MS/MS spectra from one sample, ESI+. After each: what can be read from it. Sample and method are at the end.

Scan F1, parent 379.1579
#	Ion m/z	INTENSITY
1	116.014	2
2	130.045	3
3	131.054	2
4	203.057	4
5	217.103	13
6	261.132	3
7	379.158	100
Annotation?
C14H28NaO10+; most likely C14H28O10 as [M+Na]+. No structure assigned. Retention time: 0.6 min.

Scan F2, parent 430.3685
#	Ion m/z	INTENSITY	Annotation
1	109.102	2
2	138.121	2
3	140.141	2
4	147.116	2	C11H15+
5	161.135	9
6	163.110	2
7	173.132	2	C13H17+
8	179.035	5
9	255.213	5
10	273.222	8	C19H29O+ (loss of C9H19NO)
11	299.091	2
12	412.358	22	C28H46NO+ (loss of H2O)
13	413.358	5
14	430.369	100	C28H48NO2+ (precursor)
What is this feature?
Best ion formula, uncertain: C28H48NO2+. May be an in-source fragment. Retention time: 4.7 min.

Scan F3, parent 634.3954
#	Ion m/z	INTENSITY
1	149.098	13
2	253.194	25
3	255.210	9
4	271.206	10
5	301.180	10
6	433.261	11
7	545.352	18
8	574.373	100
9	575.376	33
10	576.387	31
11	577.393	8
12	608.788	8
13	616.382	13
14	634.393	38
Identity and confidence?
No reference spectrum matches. No formula scored well. Neutral losses: C2H4O2 to 574.373. Retention time: 4.4 min.

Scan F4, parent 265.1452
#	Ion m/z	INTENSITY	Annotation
1	105.072	15
2	117.033	33	C8H5O+ (loss of C7H16O3)
3	119.085	26	C9H11+ (loss of C6H10O4)
4	123.044	72	C7H7O2+ (loss of C8H14O2)
5	131.086	23	C10H11+ (loss of C5H10O4)
6	135.079	15
7	143.085	13	C11H11+ (loss of C4H10O4)
8	145.029	100	C9H5O2+ (loss of C6H16O2)
9	147.081	13	C10H11O+ (loss of C5H10O3)
10	149.059	25	C9H9O2+ (loss of C6H12O2)
11	158.073	18	C11H10O+•
12	159.081	19	C11H11O+ (loss of C4H10O3)
13	159.117	14	C12H15+ (loss of C3H6O4)
14	177.055	97	C10H9O3+ (loss of C5H12O)
What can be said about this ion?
C15H21O4+; most likely C15H20O4 as [M+H]+. No structure assigned. Retention time: 1.9 min.

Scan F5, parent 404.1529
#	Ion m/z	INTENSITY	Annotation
1	215.017	4	C6H8NaO7+ (loss of C9H19NO3)
2	242.102	6	C11H16NO5+ (loss of C4H11NaO5)
3	287.111	12	C11H20NaO7+ (loss of C4H7NO3)
4	404.154	100	C15H27NNaO10+ (precursor)
Which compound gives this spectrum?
Best ion formula, uncertain: C15H27NNaO10+. Retention time: 0.6 min.

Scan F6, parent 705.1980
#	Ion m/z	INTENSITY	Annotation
1	185.043	22	C6H10NaO5+
2	187.037	6	C9H8NaO3+
3	347.129	10	C22H19O4+
4	349.091	100
5	350.093	27
6	351.090	3
7	379.102	9	C18H19O9+
8	644.007	3
What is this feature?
Best ion formula, uncertain: C31H38NaO17+. Retention time: 2.0 min.

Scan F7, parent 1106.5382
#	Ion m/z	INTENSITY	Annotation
1	145.049	8	C6H9O4+
2	163.062	7	C9H9NO2+•
3	255.211	6	C19H27+
4	470.326	11	C29H44NO4+
5	488.335	51
6	489.342	13	C26H49O8+
7	650.390	29	C35H56NO10+
8	651.394	9
9	812.442	7	C41H66NO15+
10	944.480	13
11	974.497	36	C47H76NO20+ (loss of C5H8O4)
12	975.498	26
13	976.494	7
14	1106.536	100	C52H84NO24+ (precursor)
Which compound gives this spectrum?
Best ion formula, uncertain: C52H84NO24+. Retention time: 4.5 min.

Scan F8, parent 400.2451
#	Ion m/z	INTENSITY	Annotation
1	85.029	7	C4H5O2+
2	93.071	8
3	95.061	29	C5H7N2+
4	107.086	18	C8H11+
5	112.088	38	C5H10N3+
6	127.040	20	C6H7O3+
7	135.117	22	C10H15+
8	145.050	16	C6H9O4+
9	159.028	10	C6H7O5+
10	163.112	11	C11H15O+
11	165.127	11	C11H17O+
12	220.178	9
13	238.191	100	C13H24N3O+ (loss of C6H10O5)
14	239.195	10
Which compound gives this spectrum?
C19H34N3O6+; most likely C19H33N3O6 as [M+H]+. No structure assigned. This scan alone may not settle the call. Retention time: 3.9 min.
Candidates for C19H33N3O6 [M+H]+, with the chance of each: CCCCCCCC(=O)NCCc1cncn1C1OC(CO)C(O)C(O)C1O (in silico) (0.15); none of these (0.85)

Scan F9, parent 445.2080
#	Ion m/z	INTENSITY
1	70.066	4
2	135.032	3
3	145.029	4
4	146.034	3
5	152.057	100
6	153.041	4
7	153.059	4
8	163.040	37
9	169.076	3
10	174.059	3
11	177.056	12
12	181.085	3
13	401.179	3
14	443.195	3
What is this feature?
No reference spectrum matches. No formula scored well. Retention time: 3.4 min.

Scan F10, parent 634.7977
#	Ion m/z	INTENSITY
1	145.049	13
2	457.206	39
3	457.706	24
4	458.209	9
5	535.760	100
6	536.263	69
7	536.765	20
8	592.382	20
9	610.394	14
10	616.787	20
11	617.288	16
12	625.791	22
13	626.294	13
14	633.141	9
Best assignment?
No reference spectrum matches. No formula scored well. Neutral losses: H2O to 616.787. Retention time: 3.8 min.

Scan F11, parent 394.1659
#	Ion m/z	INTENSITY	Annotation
1	84.047	7
2	116.017	36	C4H6NOS+
3	117.040	6
4	127.057	15	C7H11S+
5	129.068	7
6	130.051	12	C5H8NO3+
7	142.034	7
8	144.011	32	C5H6NO2S+
9	145.068	24	C7H13OS+
10	162.022	100	C5H8NO3S+
11	164.014	5
12	248.096	18	C10H18NO4S+ (loss of C5H10N2O3)
13	265.122	5	C10H21N2O4S+ (loss of C5H7NO3)
14	319.133	10	C13H23N2O5S+ (loss of C2H5NO2)
What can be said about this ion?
[M+H]+ of C15H27N3O7S; a weak lead is CCCC(O)CSCC(NC(=O)CCC(N)C(=O)O)C(=O)NCC(=O)O or something close to it. Retention time: 1.0 min.
Candidates for C15H27N3O7S [M+H]+, with the chance of each: NC(CCC(=O)NC(CSCCCCCO)C(=O)NCC(=O)O)C(=O)O (0.09); CC(C)(CCO)SCC(NC(=O)CCC(N)C(=O)O)C(=O)NCC(=O)O (0.09); CCCC(O)CSCC(NC(=O)CCC(N)C(=O)O)C(=O)NCC(=O)O (0.05); none of these (0.77)

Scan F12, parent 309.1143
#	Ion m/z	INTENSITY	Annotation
1	115.053	4
2	160.015	21
3	161.060	11	C10H9O2+ (loss of C9H8O2)
4	175.040	100	C10H7O3+ (loss of C9H10O)
5	176.044	6
6	178.028	7
Annotation?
Best ion formula, uncertain: C19H17O4+. Retention time: 6.3 min.
Candidates for C19H16O4 [M+H]+, with the chance of each: O-Methylpongamol, COC(=CC(=O)c1ccc2occc2c1OC)c1ccccc1 (0.19); COc1ccc(C=CC(=O)c2ccc3occc3c2OC)cc1 (in silico) (0.11); none of these (0.70)

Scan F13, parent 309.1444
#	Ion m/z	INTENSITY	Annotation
1	84.081	3
2	110.036	3
3	117.034	3
4	130.087	13	C6H12NO2+ (loss of C9H9NO3)
5	135.044	13	C8H7O2+ (loss of C7H14N2O3)
6	145.028	14	C9H5O2+ (loss of C6H16N2O3)
7	147.113	7	C6H15N2O2+ (loss of C9H6O3)
8	163.039	68	C9H7O3+ (loss of C6H14N2O2)
9	164.039	4
10	180.088	100
11	181.093	4
What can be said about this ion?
Ion formula C15H21N2O5+; adduct and structure open. Retention time: 0.6 min.

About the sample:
Source given for the study: food metagenome
Acquired on: maXis
Extract: ethanol
Material: food and beverage
Method: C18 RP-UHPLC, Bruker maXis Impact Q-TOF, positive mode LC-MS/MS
Title: Global Foodomics dataset 3500
